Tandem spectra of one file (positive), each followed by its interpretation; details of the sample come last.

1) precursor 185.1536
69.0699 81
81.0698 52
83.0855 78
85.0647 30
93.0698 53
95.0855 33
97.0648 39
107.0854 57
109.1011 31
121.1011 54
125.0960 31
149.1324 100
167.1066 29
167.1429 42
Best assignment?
Tentatively delta-Undecalactone, CCCCCCC1CCCC(=O)O1 or a related isomer (C11H20O2, [M+H]+). Confidence 0.50. tR 268 s.
Annotated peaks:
167.1429 C11H19O+
149.1324 C11H17+
125.0960 C8H13O+
121.1011 C9H13+
109.1011 C8H13+
107.0854 C8H11+
97.0648 C6H9O+
95.0855 C7H11+
93.0698 C7H9+
85.0647 C5H9O+
83.0855 C6H11+
81.0698 C6H9+
69.0699 C5H9+

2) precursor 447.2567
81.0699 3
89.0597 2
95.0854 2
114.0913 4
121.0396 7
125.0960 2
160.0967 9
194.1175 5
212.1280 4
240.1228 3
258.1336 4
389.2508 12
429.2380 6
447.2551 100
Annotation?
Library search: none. No confident formula. By mass alone: 160.0967 C7H14NO3+, 125.0960 C8H13O+, 114.0913 C6H12NO+, 95.0854 C7H11+, 89.0597 C4H9O2+, 81.0699 C6H9+. Possible markers: 89.0597 (polyethylene glycol unit). tR 258 s.

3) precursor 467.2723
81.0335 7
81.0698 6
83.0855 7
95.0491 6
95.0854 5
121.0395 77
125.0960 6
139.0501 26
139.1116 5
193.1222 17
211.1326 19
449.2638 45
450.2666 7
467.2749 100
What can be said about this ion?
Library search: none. No confident formula. By mass alone: 139.1116 C9H15O+, 139.0501 C6H7N2O2+, 125.0960 C8H13O+, 95.0854 C7H11+, 95.0491 C6H7O+, 83.0855 C6H11+, 81.0698 C6H9+, 81.0335 C5H5O+. tR 283 s.

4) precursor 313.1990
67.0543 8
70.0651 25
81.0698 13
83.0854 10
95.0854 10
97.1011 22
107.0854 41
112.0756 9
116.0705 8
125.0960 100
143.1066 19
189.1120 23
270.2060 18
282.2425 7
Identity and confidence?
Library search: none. No confident formula. By mass alone: 143.1066 C8H15O2+, 125.0960 C8H13O+, 112.0756 C6H10NO+, 107.0854 C8H11+, 97.1011 C7H13+, 95.0854 C7H11+, 83.0854 C6H11+, 81.0698 C6H9+, 70.0651 C4H8N+, 67.0543 C5H7+. Possible markers: 70.0651 (proline immonium). tR 261 s.

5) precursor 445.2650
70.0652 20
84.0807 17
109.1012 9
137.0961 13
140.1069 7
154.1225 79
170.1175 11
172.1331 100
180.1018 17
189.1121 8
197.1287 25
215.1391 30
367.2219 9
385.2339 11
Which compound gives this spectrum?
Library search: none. Tentative formulas, best first: C20H37N4O7+ (score 0.40, explains 97%). By mass alone: 172.1331 C9H18NO2+, 170.1175 C9H16NO2+, 154.1225 C9H16NO+, 140.1069 C8H14NO+, 137.0961 C9H13O+, 109.1012 C8H13+, 84.0807 C5H10N+, 70.0652 C4H8N+. Possible markers: 84.0807 (lysine or pipecolate immonium), 70.0652 (proline immonium). tR 252 s.

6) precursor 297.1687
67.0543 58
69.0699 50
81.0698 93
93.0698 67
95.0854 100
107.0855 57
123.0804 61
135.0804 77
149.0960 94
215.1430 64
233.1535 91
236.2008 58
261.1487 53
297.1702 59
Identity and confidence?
Best ion formula, uncertain: C16H25O5+. This scan alone may not settle the call. Confidence 0.77. tR 266 s.
Annotated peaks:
297.1702 C16H25O5+ precursor
261.1487 C16H21O3+
233.1535 C15H21O2+
215.1430 C15H19O+
149.0960 C10H13O+
135.0804 C9H11O+
123.0804 C8H11O+
107.0855 C8H11+
95.0854 C7H11+
93.0698 C7H9+
81.0698 C6H9+
69.0699 C5H9+
67.0543 C5H7+

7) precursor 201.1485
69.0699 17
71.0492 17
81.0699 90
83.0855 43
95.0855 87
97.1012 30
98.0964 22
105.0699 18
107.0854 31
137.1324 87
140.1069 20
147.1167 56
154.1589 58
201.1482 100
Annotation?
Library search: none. No confident formula. Losses from the precursor: 3 H2O to 147.1167, CH2O2 + H2O to 137.1324. By mass alone: 140.1069 C8H14NO+, 137.1324 C10H17+, 97.1012 C7H13+, 95.0855 C7H11+, 83.0855 C6H11+, 81.0699 C6H9+, 71.0492 C4H7O+, 69.0699 C5H9+. tR 267 s.

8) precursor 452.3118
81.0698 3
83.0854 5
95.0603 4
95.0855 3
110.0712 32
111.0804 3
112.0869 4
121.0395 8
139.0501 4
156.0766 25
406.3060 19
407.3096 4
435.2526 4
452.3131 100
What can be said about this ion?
Likely formula C24H41N3O5 ([M+H]+, ion C24H42N3O5+). Confidence 0.80. tR 266 s.
Annotated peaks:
452.3131 C24H42N3O5+ precursor
406.3060 C23H40N3O3+
156.0766 C6H10N3O2+
139.0501 C6H7N2O2+
121.0395 C6H5N2O+
112.0869 C5H10N3+
111.0804 C7H11O+
110.0712 C5H8N3+
95.0855 C7H11+
95.0603 C5H7N2+
83.0854 C6H11+
81.0698 C6H9+
Possible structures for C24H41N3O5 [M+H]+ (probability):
O=C(CCCCCCCC1OC1CCCCCCCCO)NC(Cc1cnc[nH]1)C(=O)O (in silico), p=0.08
O=C(O)CCCCCCCCCCCCCCCCC(=O)NC(Cc1cnc[nH]1)C(=O)O (in silico), p=0.08
something else, p=0.84

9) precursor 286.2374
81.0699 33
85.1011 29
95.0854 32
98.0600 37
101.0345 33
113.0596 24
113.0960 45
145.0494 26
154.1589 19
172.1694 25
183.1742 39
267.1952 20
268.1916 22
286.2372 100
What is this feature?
Best ion formula, uncertain: C16H32NO3+. Confidence 0.80. tR 253 s.
Annotated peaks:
286.2372 C16H32NO3+ precursor
183.1742 C12H23O+
172.1694 C10H22NO+
154.1589 C10H20N+
113.0960 C7H13O+
113.0596 C6H9O2+
98.0600 C5H8NO+
95.0854 C7H11+
85.1011 C6H13+
81.0699 C6H9+

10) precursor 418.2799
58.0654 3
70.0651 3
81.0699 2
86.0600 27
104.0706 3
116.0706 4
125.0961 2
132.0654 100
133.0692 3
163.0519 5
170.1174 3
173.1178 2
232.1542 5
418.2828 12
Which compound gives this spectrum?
Best ion formula, uncertain: C21H40NO7+. The call may need more than this one scan. Confidence 0.65. tR 250 s.
Annotated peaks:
418.2828 C21H40NO7+ precursor
232.1542 C11H22NO4+

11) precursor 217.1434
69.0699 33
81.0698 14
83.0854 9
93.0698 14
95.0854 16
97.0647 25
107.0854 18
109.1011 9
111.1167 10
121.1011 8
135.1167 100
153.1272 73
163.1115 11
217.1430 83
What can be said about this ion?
[M+H]+ of C11H20O4, probably Undecanedioic acid, O=C(O)CCCCCCCCCC(=O)O. Confidence 0.86. tR 261 s.
Annotated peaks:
217.1430 C11H21O4+ precursor
163.1115 C11H15O+
153.1272 C10H17O+
135.1167 C10H15+
121.1011 C9H13+
111.1167 C8H15+
109.1011 C8H13+
107.0854 C8H11+
97.0647 C6H9O+
95.0854 C7H11+
93.0698 C7H9+
83.0854 C6H11+
81.0698 C6H9+
69.0699 C5H9+
Possible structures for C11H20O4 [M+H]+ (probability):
Undecanedioic acid, O=C(O)CCCCCCCCCC(=O)O, p=0.86
something else, p=0.14

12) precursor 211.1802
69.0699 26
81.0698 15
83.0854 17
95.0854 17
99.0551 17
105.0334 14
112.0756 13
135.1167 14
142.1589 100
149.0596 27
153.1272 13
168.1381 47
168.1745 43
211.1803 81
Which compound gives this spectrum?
Best ion formula, uncertain: C12H23N2O+. The call may need more than this one scan. Confidence 0.76. tR 280 s.
Annotated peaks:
211.1803 C12H23N2O+ precursor
168.1745 C11H22N+
168.1381 C10H18NO+
153.1272 C10H17O+
142.1589 C9H20N+
135.1167 C10H15+
112.0756 C6H10NO+
105.0334 C7H5O+
99.0551 C4H7N2O+
95.0854 C7H11+
83.0854 C6H11+
81.0698 C6H9+
69.0699 C5H9+

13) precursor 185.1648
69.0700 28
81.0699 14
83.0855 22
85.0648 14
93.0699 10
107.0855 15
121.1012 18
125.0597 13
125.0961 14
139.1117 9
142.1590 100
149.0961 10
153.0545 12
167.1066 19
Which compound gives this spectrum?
Best ion formula, uncertain: C10H21N2O+. Confidence 0.76. tR 277 s.
Annotated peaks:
142.1590 C9H20N+
139.1117 C9H15O+
125.0961 C8H13O+
121.1012 C9H13+
107.0855 C8H11+
93.0699 C7H9+
85.0648 C5H9O+
83.0855 C6H11+
81.0699 C6H9+
69.0700 C5H9+

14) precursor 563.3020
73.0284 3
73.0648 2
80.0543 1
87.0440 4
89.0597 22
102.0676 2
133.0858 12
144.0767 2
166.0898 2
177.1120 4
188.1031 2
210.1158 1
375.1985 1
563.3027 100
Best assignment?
Likely formula C25H48O12 ([M+Na]+, ion C25H48NaO12+). Another ion of the same compound would help confirm this. Confidence 0.73. tR 257 s.
Annotated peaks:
563.3027 C25H48NaO12+ precursor
375.1985 C16H32NaO8+
177.1120 C8H17O4+
133.0858 C6H13O3+
89.0597 C4H9O2+
87.0440 C4H7O2+
73.0648 C4H9O+
73.0284 C3H5O2+

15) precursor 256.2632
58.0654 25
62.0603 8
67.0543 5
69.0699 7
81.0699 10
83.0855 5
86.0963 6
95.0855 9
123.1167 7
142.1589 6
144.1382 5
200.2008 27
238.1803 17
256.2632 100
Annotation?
Likely formula C16H33NO ([M+H]+, ion C16H34NO+). Confidence 0.79. tR 266 s.
Annotated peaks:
256.2632 C16H34NO+ precursor
200.2008 C12H26NO+
144.1382 C8H18NO+
142.1589 C9H20N+
123.1167 C9H15+
95.0855 C7H11+
86.0963 C5H12N+
83.0855 C6H11+
81.0699 C6H9+
69.0699 C5H9+
67.0543 C5H7+
62.0603 C2H8NO+
58.0654 C3H8N+

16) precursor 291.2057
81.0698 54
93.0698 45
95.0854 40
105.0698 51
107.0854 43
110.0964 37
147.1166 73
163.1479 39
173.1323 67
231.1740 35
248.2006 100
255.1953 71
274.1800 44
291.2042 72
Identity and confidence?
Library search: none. No confident formula. Losses from the precursor: NH3 to 274.1800, HNCO to 248.2006. By mass alone: 173.1323 C13H17+, 163.1479 C12H19+, 147.1166 C11H15+, 110.0964 C7H12N+, 107.0854 C8H11+, 105.0698 C8H9+, 95.0854 C7H11+, 93.0698 C7H9+, 81.0698 C6H9+. tR 281 s.

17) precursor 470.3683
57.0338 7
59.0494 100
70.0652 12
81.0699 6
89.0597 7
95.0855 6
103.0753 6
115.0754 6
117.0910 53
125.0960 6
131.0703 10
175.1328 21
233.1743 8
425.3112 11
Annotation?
Best ion formula, uncertain: C23H52NO8+. Confidence 0.51. tR 271 s.
Annotated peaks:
425.3112 C21H45O8+
233.1743 C12H25O4+
175.1328 C9H19O3+
131.0703 C6H11O3+
125.0960 C8H13O+
117.0910 C6H13O2+
115.0754 C6H11O2+
103.0753 C5H11O2+
95.0855 C7H11+
89.0597 C4H9O2+
81.0699 C6H9+
59.0494 C3H7O+
57.0338 C3H5O+

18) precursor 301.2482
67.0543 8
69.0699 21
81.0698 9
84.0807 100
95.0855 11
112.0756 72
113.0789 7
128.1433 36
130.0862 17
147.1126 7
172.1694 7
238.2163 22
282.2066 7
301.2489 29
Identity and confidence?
Tentatively Lys-C10:0, CCCCCCCCCC(=O)NC(CCCCN)C(=O)O or a related isomer (C16H32N2O3, [M+H]+). Confidence 0.55. tR 268 s.
Annotated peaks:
301.2489 C16H33N2O3+ precursor
238.2163 C15H28NO+
172.1694 C10H22NO+
147.1126 C6H15N2O2+
130.0862 C6H12NO2+
128.1433 C8H18N+
112.0756 C6H10NO+
95.0855 C7H11+
84.0807 C5H10N+
81.0698 C6H9+
69.0699 C5H9+
67.0543 C5H7+

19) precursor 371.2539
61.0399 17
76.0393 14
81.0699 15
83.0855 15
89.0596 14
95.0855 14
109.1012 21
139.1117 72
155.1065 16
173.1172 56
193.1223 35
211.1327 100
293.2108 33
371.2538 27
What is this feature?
Best ion formula, uncertain: C19H35N2O5+. Another ion of the same compound would help confirm this. Confidence 0.51. tR 257 s.
Annotated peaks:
371.2538 C19H35N2O5+ precursor
293.2108 C18H29O3+
211.1327 C12H19O3+
193.1223 C12H17O2+
173.1172 C9H17O3+
155.1065 C9H15O2+
139.1117 C9H15O+
109.1012 C8H13+
95.0855 C7H11+
83.0855 C6H11+
81.0699 C6H9+
76.0393 C2H6NO2+

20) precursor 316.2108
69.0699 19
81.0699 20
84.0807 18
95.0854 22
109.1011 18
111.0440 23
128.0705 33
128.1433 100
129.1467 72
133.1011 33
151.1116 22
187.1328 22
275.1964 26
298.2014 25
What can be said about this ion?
Best ion formula, uncertain: C16H30NO5+. Confidence 0.75. tR 282 s.
Annotated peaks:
298.2014 C16H28NO4+
187.1328 C10H19O3+
151.1116 C10H15O+
133.1011 C10H13+
128.1433 C8H18N+
128.0705 C6H10NO2+
111.0440 C6H7O2+
109.1011 C8H13+
95.0854 C7H11+
84.0807 C5H10N+
81.0699 C6H9+
69.0699 C5H9+

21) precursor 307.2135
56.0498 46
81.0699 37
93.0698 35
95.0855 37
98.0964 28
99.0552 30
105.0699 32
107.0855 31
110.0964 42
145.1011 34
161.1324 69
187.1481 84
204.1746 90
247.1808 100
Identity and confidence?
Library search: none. No confident formula. By mass alone: 161.1324 C12H17+, 145.1011 C11H13+, 110.0964 C7H12N+, 107.0855 C8H11+, 105.0699 C8H9+, 99.0552 C4H7N2O+, 98.0964 C6H12N+, 95.0855 C7H11+, 93.0698 C7H9+, 81.0699 C6H9+, 56.0498 C3H6N+. tR 253 s.

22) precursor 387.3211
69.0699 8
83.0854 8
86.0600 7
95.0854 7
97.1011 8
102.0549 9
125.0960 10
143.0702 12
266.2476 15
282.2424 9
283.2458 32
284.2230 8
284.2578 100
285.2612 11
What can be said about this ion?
Likely formula C21H42N2O4 ([M+H]+, ion C21H43N2O4+). Confidence 0.78. tR 261 s.
Annotated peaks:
284.2578 C17H34NO2+
282.2424 C17H32NO2+
266.2476 C17H32NO+
143.0702 C7H11O3+
125.0960 C8H13O+
102.0549 C4H8NO2+
97.1011 C7H13+
95.0854 C7H11+
86.0600 C4H8NO+
83.0854 C6H11+
69.0699 C5H9+

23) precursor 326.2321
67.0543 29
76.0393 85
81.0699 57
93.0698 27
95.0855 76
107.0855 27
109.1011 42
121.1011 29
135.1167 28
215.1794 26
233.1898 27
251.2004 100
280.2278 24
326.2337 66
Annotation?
A weak lead: FA 16:2;O amide of glycine, C18H31NO4, [M+H]+. Confidence 0.69. tR 263 s.
Annotated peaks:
326.2337 C18H32NO4+ precursor
280.2278 C17H30NO2+
251.2004 C16H27O2+
233.1898 C16H25O+
215.1794 C16H23+
135.1167 C10H15+
121.1011 C9H13+
109.1011 C8H13+
107.0855 C8H11+
95.0855 C7H11+
93.0698 C7H9+
81.0699 C6H9+
76.0393 C2H6NO2+
67.0543 C5H7+

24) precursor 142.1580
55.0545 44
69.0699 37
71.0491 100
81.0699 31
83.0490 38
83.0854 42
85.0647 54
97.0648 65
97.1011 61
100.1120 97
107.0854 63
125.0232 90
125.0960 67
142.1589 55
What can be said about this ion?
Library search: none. No confident formula. Losses from the precursor: C3H6 to 100.1120, C2H7N to 97.1011, C3H9N to 83.0854. By mass alone: 100.1120 C6H14N+, 97.1011 C7H13+, 83.0854 C6H11+, 69.0699 C5H9+, 55.0545 C4H7+. tR 283 s.

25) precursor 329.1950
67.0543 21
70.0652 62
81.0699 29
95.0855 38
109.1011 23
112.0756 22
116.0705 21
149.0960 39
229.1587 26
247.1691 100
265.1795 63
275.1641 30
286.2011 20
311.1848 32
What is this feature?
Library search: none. No confident formula. Losses from the precursor: H2O to 311.1848, 3 H2O to 275.1641, CH2O2 + H2O to 265.1795. By mass alone: 149.0960 C10H13O+, 116.0705 C5H10NO2+, 112.0756 C6H10NO+, 109.1011 C8H13+, 95.0855 C7H11+, 81.0699 C6H9+, 70.0652 C4H8N+, 67.0543 C5H7+. Possible markers: 70.0652 (proline immonium). tR 280 s.

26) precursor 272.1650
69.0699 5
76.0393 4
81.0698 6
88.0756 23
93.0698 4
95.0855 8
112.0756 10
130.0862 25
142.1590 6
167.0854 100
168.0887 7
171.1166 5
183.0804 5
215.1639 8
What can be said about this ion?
Best ion formula, uncertain: C17H22NO2+. Confidence 0.57. tR 252 s.
Annotated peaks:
183.0804 C13H11O+
171.1166 C13H15+
167.0854 C13H11+
130.0862 C6H12NO2+
112.0756 C6H10NO+
95.0855 C7H11+
93.0698 C7H9+
88.0756 C4H10NO+
81.0698 C6H9+
76.0393 C2H6NO2+
69.0699 C5H9+
Possible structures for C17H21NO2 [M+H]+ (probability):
Diphenhydramine-N-oxide, C[N+](C)([O-])CCOC(c1ccccc1)c1ccccc1, p=0.42
something else, p=0.58

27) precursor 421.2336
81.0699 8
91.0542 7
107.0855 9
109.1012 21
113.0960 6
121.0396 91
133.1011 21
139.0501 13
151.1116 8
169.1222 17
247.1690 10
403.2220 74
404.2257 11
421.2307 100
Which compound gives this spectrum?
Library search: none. Tentative formulas, best first: C22H33N2O6+ (score 0.69, explains 95%). Top candidate: [M+H]+ of C22H32N2O6. Under C22H33N2O6+: assigned ions: 403.2220 C22H31N2O5+, 247.1690 C16H23O2+, 169.1222 C10H17O2+, 151.1116 C10H15O+, 139.0501 C6H7N2O2+, 133.1011 C10H13+, 121.0396 C6H5N2O+, 113.0960 C7H13O+, 109.1012 C8H13+, 107.0855 C8H11+, 91.0542 C7H7+, 81.0699 C6H9+. Losses from the precursor: H2O to 403.2220. tR 278 s.

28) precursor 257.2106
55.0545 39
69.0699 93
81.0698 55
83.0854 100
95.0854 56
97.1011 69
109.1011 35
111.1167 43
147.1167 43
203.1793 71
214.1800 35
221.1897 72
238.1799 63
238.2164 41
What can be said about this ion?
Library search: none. No confident formula. Losses from the precursor: 2 H2O to 221.1897, 3 H2O to 203.1793. By mass alone: 111.1167 C8H15+, 109.1011 C8H13+, 97.1011 C7H13+, 95.0854 C7H11+, 83.0854 C6H11+, 81.0698 C6H9+, 69.0699 C5H9+, 55.0545 C4H7+. tR 264 s.

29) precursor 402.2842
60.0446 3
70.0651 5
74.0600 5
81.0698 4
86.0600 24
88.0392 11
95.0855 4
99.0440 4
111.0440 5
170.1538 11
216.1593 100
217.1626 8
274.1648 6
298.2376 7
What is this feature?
Best ion formula, uncertain: C21H40NO6+. Confidence 0.76. tR 281 s.
Annotated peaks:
298.2376 C17H32NO3+
274.1648 C13H24NO5+
216.1593 C11H22NO3+
170.1538 C10H20NO+
111.0440 C6H7O2+
99.0440 C5H7O2+
95.0855 C7H11+
88.0392 C3H6NO2+
86.0600 C4H8NO+
81.0698 C6H9+
74.0600 C3H8NO+
70.0651 C4H8N+

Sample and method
Source given for the study: built environment
Instrument: Q Exactive
Setting: research building
Surface location: door_handle_lab
Extract: 50% ethanol
Material: metal surface swab
Method: C18 positive ESI Q Exactive Plus
Data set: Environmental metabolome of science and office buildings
